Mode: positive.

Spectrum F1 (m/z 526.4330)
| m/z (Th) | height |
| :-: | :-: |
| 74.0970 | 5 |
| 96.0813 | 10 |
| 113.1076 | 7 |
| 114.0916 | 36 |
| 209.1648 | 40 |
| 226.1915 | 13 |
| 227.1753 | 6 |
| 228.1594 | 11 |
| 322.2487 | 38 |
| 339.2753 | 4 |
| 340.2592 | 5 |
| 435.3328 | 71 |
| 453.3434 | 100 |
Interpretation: Small ions: 114.0916 C6H12NO+, 113.1076 C6H13N2+, 96.0813 C6H10N+, 74.0970 C4H12N+. RT = 3.8 min

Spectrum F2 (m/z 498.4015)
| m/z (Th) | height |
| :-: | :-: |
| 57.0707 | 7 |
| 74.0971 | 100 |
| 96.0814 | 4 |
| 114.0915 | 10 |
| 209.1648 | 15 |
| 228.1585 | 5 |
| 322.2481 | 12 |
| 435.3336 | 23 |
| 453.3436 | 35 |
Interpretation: Precursor loses C2H7N to 453.3436. Small ions: 114.0915 C6H12NO+. RT = 3.8 min

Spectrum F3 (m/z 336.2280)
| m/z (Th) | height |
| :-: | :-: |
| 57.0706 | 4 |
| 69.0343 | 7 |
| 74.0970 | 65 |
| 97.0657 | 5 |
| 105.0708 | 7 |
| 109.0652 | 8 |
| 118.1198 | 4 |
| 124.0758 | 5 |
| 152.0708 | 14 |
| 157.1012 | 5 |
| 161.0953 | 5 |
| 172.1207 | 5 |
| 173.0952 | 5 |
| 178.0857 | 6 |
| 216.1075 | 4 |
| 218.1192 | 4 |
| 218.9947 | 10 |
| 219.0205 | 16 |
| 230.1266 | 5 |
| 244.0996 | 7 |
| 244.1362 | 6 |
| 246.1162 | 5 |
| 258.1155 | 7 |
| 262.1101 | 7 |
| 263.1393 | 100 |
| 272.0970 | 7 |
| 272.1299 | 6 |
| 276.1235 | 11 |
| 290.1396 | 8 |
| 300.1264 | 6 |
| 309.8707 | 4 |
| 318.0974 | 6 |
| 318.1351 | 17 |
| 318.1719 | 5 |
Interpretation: Tentative composition C18H30N3O3+. Another ion of the same compound would help confirm this. RT = 3.8 min.
Peak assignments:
  57.0706 C4H9+
  69.0343 C4H5O+
  74.0970 C4H12N+
  97.0657 C6H9O+
  105.0708 C8H9+
  109.0652 C7H9O+
  124.0758 C7H10NO+
  152.0708 C8H10NO2+
  157.1012 C12H13+
  178.0857 C10H12NO2+
  263.1393 C14H19N2O3+ loss of C4H11N

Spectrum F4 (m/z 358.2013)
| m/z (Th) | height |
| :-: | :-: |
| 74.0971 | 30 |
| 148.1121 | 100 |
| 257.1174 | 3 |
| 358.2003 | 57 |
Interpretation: Tentative composition C21H28NO4+. RT = 3.8 min.
Peak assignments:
  74.0971 C4H12N+
  148.1121 C10H14N+
  358.2003 C21H28NO4+ (precursor)

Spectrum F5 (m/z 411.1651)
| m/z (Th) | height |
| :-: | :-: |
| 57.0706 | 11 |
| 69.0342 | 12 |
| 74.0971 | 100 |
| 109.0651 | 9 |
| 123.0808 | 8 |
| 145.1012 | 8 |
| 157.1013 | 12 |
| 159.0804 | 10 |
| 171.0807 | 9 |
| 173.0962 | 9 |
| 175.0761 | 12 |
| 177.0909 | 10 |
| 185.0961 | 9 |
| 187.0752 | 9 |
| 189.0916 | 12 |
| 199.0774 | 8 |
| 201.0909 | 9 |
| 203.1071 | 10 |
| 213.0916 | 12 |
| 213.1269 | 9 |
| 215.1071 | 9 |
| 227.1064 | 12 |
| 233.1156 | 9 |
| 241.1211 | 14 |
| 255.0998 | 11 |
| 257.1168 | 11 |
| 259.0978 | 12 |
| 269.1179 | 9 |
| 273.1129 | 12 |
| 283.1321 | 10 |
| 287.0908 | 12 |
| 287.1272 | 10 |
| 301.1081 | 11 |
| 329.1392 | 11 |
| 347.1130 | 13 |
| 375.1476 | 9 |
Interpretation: C20H27O9+; most likely C20H26O9 as [M+H]+. No structure assigned. RT = 3.8 min.
Peak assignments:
  57.0706 C4H9+
  69.0342 C4H5O+
  109.0651 C7H9O+
  123.0808 C8H11O+
  145.1012 C11H13+
  157.1013 C12H13+
  159.0804 C11H11O+
  171.0807 C12H11O+
  173.0962 C12H13O+
  175.0761 C11H11O2+
  177.0909 C11H13O2+
  185.0961 C13H13O+
  187.0752 C12H11O2+
  189.0916 C12H13O2+
  201.0909 C13H13O2+
  203.1071 C13H15O2+
  213.0916 C14H13O2+
  213.1269 C15H17O+
  215.1071 C14H15O2+
  227.1064 C15H15O2+
  257.1168 C16H17O3+
  259.0978 C15H15O4+
  269.1179 C17H17O3+
  273.1129 C16H17O4+
  301.1081 C17H17O5+
  329.1392 C19H21O5+ loss of CH6O4
  347.1130 C18H19O7+ loss of C2H8O2

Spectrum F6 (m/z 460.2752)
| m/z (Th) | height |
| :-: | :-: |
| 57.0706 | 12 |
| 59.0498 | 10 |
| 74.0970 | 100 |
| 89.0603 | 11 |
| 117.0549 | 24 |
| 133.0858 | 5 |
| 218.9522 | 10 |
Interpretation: Tentative composition C19H42NO11+. Likely class: Carboxylic acids and derivatives. RT = 3.8 min.
Peak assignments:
  57.0706 C4H9+
  59.0498 C3H7O+
  89.0603 C4H9O2+
  117.0549 C5H9O3+
  133.0858 C6H13O3+

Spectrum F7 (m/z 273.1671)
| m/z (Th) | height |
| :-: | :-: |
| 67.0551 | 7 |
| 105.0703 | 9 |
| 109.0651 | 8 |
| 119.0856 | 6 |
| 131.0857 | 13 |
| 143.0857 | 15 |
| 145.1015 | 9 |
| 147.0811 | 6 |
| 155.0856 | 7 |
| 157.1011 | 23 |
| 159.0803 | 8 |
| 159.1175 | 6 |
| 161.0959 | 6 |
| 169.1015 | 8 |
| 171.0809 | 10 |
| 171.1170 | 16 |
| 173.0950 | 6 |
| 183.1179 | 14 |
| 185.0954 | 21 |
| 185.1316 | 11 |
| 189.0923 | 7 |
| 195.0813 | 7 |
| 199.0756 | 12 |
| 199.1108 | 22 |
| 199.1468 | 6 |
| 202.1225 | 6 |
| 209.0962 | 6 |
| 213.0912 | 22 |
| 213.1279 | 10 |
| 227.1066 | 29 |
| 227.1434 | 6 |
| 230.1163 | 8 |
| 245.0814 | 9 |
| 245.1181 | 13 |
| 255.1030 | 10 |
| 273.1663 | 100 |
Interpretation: Composition C12H26NaO5+; not identified further. Another ion of the same compound would help confirm this. RT = 3.9 min

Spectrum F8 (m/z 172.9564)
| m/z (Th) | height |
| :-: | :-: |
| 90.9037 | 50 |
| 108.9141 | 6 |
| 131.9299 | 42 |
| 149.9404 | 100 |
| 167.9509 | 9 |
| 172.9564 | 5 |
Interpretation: Reads as inorganic or metal-containing ion. RT = 3.9 min

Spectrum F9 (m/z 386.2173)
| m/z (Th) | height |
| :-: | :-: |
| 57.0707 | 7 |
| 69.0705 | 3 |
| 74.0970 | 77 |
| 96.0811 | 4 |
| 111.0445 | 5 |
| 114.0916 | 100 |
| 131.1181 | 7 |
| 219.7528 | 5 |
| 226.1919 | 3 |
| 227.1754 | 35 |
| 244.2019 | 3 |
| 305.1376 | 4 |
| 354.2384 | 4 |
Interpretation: Tentative composition C19H32NO7+. Another ion of the same compound would help confirm this. RT = 3.9 min.
Peak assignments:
  57.0707 C4H9+
  74.0970 C4H12N+
  96.0811 C6H10N+
  111.0445 C6H7O2+
  114.0916 C6H12NO+

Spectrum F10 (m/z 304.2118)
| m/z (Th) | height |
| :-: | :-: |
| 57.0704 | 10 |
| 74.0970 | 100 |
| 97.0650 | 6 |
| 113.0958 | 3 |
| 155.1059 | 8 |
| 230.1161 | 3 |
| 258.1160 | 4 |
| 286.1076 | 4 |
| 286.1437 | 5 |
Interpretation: Ranked ion formulas (unconfirmed): C15H30NO5+ 0.71. Top candidate: [M+H]+ of C15H29NO5. Under C15H30NO5+: fragment formulas: 97.0650 C6H9O+, 74.0970 C4H12N+, 57.0704 C4H9+. RT = 3.9 min

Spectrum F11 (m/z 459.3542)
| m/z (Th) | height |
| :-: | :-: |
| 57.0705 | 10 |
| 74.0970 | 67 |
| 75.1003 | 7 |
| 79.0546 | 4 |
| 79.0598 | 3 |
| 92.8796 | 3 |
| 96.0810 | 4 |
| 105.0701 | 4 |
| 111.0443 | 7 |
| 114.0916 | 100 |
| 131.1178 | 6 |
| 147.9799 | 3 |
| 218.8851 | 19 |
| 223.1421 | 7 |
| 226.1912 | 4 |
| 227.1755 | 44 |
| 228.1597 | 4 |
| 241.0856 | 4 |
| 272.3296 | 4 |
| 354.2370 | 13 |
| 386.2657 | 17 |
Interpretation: Small ions: 131.1178 C6H15N2O+, 114.0916 C6H12NO+, 111.0443 C6H7O2+, 74.0970 C4H12N+. Ranked ion formulas (unconfirmed): C23H47N4O5+ 0.16. RT = 3.9 min

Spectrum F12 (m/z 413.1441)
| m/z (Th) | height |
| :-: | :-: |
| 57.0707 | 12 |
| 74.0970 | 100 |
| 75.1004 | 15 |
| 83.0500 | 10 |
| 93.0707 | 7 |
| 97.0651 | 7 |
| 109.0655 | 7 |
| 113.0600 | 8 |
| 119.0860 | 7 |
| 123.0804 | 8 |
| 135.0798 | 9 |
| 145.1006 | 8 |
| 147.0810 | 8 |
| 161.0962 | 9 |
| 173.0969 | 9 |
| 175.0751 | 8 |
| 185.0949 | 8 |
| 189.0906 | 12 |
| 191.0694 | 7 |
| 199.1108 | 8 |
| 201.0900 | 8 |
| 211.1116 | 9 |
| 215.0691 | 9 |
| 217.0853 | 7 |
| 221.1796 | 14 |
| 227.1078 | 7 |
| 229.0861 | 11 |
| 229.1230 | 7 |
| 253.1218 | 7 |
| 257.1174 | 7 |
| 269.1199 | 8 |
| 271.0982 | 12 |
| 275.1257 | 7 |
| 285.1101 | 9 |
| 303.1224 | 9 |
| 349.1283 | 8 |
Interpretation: Composition C19H25O10+; not identified further. A better scan would help confirm this. Some main peaks are unassigned, so the spectrum may be mixed. RT = 4.0 min

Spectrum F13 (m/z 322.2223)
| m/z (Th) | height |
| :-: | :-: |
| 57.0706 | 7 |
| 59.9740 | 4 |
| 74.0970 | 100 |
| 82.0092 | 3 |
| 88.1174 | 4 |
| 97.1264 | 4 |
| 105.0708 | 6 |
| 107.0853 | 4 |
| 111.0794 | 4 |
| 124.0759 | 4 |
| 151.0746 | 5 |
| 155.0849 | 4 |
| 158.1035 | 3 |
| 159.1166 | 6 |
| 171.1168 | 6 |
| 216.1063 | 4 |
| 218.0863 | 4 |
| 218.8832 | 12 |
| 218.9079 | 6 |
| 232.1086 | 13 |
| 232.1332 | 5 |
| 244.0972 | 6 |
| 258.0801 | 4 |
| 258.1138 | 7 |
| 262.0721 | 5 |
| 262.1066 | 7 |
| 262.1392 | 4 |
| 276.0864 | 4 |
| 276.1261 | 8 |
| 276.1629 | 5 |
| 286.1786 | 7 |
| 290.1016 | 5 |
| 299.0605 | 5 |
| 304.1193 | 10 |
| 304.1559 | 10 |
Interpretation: Small ions: 74.0970 C4H12N+. RT = 4.0 min

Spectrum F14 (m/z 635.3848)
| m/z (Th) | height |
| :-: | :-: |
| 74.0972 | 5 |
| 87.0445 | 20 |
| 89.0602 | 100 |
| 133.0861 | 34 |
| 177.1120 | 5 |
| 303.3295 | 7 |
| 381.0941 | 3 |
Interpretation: Likely HO-PEG14-OH, OCCOCCOCCOCCOCCOCCOCCOCCOCCOCCOCCOCCOCCOCCO (C28H58O15, [M+H]+). Likely class: Organooxygen compounds. RT = 4.1 min.
Ranked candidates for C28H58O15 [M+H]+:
  HO-PEG14-OH, OCCOCCOCCOCCOCCOCCOCCOCCOCCOCCOCCOCCOCCOCCO: 0.82
  something else: 0.18
Peak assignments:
  87.0445 C4H7O2+
  89.0602 C4H9O2+
  133.0861 C6H13O3+
  177.1120 C8H17O4+

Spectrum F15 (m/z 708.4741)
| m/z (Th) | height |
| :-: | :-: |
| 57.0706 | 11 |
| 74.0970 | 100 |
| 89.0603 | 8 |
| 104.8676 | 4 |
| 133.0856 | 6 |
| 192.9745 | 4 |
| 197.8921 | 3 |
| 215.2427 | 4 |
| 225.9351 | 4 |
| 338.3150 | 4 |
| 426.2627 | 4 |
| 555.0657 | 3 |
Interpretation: Small ions: 89.0603 C4H9O2+, 74.0970 C4H12N+. RT = 4.1 min

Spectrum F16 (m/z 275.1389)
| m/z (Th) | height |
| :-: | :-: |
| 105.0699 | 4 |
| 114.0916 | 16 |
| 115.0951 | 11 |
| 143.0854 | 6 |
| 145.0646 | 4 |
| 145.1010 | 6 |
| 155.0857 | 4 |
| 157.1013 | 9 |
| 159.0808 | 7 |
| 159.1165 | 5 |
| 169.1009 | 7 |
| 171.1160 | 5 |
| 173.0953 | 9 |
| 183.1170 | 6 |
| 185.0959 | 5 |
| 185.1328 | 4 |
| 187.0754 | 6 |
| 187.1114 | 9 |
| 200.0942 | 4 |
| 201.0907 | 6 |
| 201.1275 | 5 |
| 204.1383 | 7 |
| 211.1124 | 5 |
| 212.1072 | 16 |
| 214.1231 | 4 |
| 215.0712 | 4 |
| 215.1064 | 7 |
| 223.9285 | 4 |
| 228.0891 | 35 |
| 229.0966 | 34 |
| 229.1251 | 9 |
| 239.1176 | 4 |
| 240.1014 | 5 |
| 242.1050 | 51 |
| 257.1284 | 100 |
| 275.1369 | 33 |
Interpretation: C15H19N2O3+; most likely C15H18N2O3 as [M+H]+. No structure assigned. RT = 4.1 min.
Peak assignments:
  114.0916 C6H12NO+
  143.0854 C11H11+
  145.1010 C11H13+
  157.1013 C12H13+
  159.0808 C11H11O+
  159.1165 C12H15+
  169.1009 C13H13+
  183.1170 C14H15+ loss of CH4N2O3
  185.0959 C13H13O+ loss of C2H6N2O2
  185.1328 C14H17+ loss of CH2N2O3
  187.0754 C12H11O2+ loss of C3H8N2O
  187.1114 C13H15O+ loss of C2H4N2O2
  201.0907 C13H13O2+ loss of C2H6N2O
  201.1275 C14H17O+ loss of CH2N2O2
  204.1383 C13H18NO+ loss of C2HNO2
  212.1072 C14H14NO+ loss of CH5NO2
  214.1231 C14H16NO+ loss of CH3NO2
  215.0712 C13H11O3+ loss of C2H8N2
  215.1064 C14H15O2+ loss of CH4N2O
  228.0891 C13H12N2O2+•
  242.1050 C14H14N2O2+•
  257.1284 C15H17N2O2+ loss of H2O
  275.1369 C15H19N2O3+ (precursor)

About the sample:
Source given for the study: environmental samples
MS platform: Q Exactive
Material: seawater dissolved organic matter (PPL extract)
Setting: shipboard incubation experiment
Method: LC-MS/MS positive mode, Q Exactive
Project: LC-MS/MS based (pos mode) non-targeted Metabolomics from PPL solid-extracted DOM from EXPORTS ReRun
Keywords: dom, EXPORTS, Marine Metabolomics
